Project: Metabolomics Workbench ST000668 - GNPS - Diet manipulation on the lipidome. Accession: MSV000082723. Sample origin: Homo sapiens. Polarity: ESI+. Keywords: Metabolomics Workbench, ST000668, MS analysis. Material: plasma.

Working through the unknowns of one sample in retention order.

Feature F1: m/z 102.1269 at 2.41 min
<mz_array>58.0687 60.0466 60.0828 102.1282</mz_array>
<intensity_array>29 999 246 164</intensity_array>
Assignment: Best ion formula, uncertain: C6H16N+. Much of the strong signal is not assigned to this ion.

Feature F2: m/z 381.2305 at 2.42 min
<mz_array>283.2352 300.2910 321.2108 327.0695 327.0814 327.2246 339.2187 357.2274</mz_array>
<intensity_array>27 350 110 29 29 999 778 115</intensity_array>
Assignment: Neutral losses: C2H2O to 339.2187, C2H4O2 to 321.2108. Formula: undetermined. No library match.

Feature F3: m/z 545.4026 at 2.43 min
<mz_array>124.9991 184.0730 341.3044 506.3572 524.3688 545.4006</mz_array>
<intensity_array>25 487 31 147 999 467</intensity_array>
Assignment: Candidate ion formulas, none certain: C30H57O8+ 0.38. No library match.
